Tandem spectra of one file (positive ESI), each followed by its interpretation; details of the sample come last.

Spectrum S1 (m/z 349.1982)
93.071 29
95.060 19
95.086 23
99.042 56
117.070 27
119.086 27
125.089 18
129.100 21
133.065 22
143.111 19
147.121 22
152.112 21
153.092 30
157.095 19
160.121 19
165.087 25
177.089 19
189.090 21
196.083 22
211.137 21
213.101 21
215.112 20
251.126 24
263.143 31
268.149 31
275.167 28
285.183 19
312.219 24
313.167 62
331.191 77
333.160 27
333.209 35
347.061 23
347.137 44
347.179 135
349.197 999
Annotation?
Fragments with one fitting formula: 117.070 C9H9+, 95.060 C5H7N2+. Retention 3.4 min.

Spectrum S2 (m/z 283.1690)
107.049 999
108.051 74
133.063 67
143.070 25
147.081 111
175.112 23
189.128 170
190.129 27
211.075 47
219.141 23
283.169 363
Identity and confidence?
C19H23O2+; most likely C19H22O2 as [M+H]+. No structure assigned. This scan alone may not settle the call. Retention 3.5 min.
Annotated peaks: 283.169: precursor; 211.075: C14H11O2+ (C5H12 lost); 189.128: C13H17O+ (C6H6O lost); 147.081: C10H11O+; 107.049: C7H7O+

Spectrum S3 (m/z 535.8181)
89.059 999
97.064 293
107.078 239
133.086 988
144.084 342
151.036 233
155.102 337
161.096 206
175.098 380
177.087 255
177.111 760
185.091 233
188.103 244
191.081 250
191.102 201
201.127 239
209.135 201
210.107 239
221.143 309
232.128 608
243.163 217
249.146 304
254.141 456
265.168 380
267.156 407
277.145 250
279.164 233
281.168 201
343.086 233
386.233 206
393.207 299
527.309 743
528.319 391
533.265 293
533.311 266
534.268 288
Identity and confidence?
Fragments with one fitting formula: 133.086 C6H13O3+, 89.059 C4H9O2+. Often a marker: 133.086 (polyethylene glycol unit), 89.059 (polyethylene glycol unit); isomers are possible. Retention 3.3 min.

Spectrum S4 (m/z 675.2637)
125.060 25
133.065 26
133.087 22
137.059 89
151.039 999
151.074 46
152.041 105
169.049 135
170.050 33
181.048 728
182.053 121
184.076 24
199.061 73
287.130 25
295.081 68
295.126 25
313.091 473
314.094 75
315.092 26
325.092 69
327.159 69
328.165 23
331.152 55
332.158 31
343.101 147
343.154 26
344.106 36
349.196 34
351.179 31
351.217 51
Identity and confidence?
[M+H]+ of C34H42O14; a weak lead is COc1cc(CC(CO)C(CO)Cc2ccc(OC3OC(COC(=O)c4ccc(O)c(OC)c4)C(O)C(O)C3O)c(OC)c2)ccc1O or something close to it. Retention 3.3 min.
Ranked candidates for C34H42O14 [M+H]+: 0.58 COc1cc(CC(CO)C(CO)Cc2ccc(OC3OC(COC(=O)c4ccc(O)c(OC)c4)C(O)C(O)C3O)c(OC)c2)ccc1O; 0.42 something else
Annotated peaks: 351.217: C20H31O5+; 343.101: C15H19O9+; 331.152: C19H23O5+; 327.159: C20H23O4+; 325.092: C15H17O8+; 313.091: C14H17O8+; 295.081: C14H15O7+; 199.061: C9H11O5+; 181.048: C9H9O4+; 169.049: C8H9O4+; 151.039: C8H7O3+; 137.059: C8H9O2+

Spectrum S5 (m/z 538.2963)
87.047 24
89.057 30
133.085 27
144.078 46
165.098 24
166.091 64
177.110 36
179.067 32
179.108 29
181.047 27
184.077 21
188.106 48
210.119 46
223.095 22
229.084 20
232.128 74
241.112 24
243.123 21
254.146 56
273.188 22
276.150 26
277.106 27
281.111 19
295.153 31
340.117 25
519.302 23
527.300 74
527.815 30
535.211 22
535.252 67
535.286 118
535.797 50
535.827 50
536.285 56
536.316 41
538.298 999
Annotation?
Tentative composition C26H45NNaO9+. This ion alone may not settle the call. Retention 3.3 min.

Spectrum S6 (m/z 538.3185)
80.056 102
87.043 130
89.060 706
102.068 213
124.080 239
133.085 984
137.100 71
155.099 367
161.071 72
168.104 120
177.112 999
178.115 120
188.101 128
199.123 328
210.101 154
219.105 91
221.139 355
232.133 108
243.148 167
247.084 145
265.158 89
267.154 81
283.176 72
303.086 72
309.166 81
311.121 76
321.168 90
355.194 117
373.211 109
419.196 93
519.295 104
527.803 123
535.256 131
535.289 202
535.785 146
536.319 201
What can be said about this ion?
Fragments with one fitting formula: 89.060 C4H9O2+, 87.043 C4H7O2+. Often a marker: 89.060 (polyethylene glycol unit); isomers are possible. Retention 3.3 min.

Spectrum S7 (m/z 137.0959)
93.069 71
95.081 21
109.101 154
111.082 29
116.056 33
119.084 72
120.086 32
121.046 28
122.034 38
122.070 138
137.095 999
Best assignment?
The ion is C9H13O+. This scan alone may not settle the call. Retention 3.4 min.

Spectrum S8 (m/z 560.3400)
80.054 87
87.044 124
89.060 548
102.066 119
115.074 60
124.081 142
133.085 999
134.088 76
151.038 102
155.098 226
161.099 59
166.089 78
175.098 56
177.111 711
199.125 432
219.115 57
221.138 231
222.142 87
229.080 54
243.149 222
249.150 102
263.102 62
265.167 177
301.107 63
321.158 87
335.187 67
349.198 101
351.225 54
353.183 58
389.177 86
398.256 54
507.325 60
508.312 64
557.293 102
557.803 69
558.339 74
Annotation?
Tentative composition C28H50NO10+. This scan alone may not settle the call. Retention 3.4 min.
Annotated peaks: 508.312: C24H46NO10+ (C4H4 lost); 301.107: C17H17O5+; 265.167: C15H23NO3+•; 249.150: C18H19N+•; 221.138: C10H21O5+; 177.111: C8H17O4+; 151.038: C8H7O3+; 133.085: C6H13O3+; 89.060: C4H9O2+; 87.044: C4H7O2+

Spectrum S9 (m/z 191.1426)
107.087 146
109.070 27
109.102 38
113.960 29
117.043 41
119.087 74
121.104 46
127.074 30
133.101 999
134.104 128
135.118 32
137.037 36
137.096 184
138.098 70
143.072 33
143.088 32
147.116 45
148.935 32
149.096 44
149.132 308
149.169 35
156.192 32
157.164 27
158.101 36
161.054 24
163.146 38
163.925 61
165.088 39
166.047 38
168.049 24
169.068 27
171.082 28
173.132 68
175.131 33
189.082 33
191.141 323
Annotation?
The ion is C13H19O+. This scan alone may not settle the call. Retention 3.4 min.
Annotated peaks: 191.141: precursor; 173.132: C13H17+ (H2O lost); 149.132: C11H17+ (C2H2O lost); 149.096: C10H13O+ (C3H6 lost); 147.116: C11H15+ (C2H4O lost); 137.096: C9H13O+ (C4H6 lost); 133.101: C10H13+ (C3H6O lost)

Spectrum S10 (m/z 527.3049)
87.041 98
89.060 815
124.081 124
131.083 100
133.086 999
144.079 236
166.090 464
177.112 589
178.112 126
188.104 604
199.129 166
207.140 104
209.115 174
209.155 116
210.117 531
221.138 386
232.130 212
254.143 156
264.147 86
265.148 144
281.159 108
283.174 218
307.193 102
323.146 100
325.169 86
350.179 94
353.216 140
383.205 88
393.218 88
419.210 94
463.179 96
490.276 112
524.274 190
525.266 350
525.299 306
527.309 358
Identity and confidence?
Tentative composition C24H47O12+. This scan alone may not settle the call. Retention 3.3 min.
Annotated peaks: 527.309: precursor; 490.276: C24H42O10+•; 419.210: C16H35O12+; 353.216: C16H33O8+; 283.174: C12H27O7+; 281.159: C12H25O7+; 221.138: C10H21O5+; 177.112: C8H17O4+; 133.086: C6H13O3+; 89.060: C4H9O2+

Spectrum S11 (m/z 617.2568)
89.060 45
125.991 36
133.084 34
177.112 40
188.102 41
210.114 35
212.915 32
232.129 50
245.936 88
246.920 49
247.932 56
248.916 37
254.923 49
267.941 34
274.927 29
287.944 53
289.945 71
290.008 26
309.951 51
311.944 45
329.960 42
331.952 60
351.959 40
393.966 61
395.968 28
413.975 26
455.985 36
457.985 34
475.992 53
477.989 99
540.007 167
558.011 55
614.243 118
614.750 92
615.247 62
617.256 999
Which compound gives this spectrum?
Tentative composition C30H42NaO12+. This scan alone may not settle the call. Retention 3.5 min.

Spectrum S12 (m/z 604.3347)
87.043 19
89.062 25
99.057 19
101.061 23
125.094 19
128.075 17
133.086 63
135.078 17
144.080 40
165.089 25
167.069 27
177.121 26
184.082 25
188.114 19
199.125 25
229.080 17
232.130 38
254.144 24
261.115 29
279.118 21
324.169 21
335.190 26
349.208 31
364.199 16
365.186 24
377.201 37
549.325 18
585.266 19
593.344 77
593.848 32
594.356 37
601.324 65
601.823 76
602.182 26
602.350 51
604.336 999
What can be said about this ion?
Fragments with one fitting formula: 144.080 C10H10N+, 133.086 C6H13O3+, 87.043 C4H7O2+. Often a marker: 133.086 (polyethylene glycol unit); isomers are possible. Retention 3.4 min.

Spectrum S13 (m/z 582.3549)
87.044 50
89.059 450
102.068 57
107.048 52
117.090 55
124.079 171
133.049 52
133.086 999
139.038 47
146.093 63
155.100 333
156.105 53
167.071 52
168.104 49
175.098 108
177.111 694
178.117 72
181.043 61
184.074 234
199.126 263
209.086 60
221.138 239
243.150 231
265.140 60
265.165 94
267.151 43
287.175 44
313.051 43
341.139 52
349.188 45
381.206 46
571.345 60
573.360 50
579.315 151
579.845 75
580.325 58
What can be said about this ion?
Fragments with one fitting formula: 167.071 C9H11O3+, 133.086 C6H13O3+, 133.049 C5H9O4+. Often a marker: 133.086 (polyethylene glycol unit); isomers are possible. Retention 3.4 min.

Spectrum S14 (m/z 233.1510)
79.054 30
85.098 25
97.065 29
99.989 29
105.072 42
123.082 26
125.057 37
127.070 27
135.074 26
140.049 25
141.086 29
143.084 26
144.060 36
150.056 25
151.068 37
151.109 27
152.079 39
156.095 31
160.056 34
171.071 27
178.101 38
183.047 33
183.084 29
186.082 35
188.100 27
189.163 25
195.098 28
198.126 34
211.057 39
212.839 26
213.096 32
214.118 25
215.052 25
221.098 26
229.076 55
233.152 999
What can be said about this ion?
The ion is C13H22NaO2+. This ion alone may not settle the call. Retention 3.4 min.

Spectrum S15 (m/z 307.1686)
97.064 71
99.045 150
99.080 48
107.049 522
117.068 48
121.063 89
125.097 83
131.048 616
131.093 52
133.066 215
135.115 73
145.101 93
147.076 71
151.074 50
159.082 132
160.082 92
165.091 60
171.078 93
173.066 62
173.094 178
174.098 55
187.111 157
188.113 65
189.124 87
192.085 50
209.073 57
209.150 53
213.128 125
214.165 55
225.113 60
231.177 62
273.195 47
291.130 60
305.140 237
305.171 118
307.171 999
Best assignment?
The ion is C21H23O2+. May be an in-source fragment. Retention 3.5 min.
